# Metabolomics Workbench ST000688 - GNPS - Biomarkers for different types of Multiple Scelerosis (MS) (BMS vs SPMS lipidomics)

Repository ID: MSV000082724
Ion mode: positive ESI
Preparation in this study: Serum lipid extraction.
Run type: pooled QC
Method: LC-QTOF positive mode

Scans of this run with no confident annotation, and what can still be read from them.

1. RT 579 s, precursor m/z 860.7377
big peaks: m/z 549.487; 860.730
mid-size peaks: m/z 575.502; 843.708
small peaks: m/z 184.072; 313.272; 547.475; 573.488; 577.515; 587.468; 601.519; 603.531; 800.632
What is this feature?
Ion formula probably C53H98NO7+.
Peak assignments: 860.730 C53H98NO7+ (precursor) | 843.708 C53H95O7+ | 601.519 C39H69O4+ | 575.502 C37H67O4+ | 549.487 C35H65O4+

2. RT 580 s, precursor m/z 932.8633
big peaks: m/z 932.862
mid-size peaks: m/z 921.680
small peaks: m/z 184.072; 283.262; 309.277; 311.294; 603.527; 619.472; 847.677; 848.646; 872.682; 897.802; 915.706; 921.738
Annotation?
Ion formula probably C59H114NO6+.

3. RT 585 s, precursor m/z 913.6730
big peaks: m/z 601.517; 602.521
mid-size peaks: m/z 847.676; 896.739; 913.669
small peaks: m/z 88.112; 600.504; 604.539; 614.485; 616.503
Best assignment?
Ion formula probably C57H94KO6+.
Peak assignments: 913.669 C57H94KO6+ (precursor) | 601.517 C39H69O4+
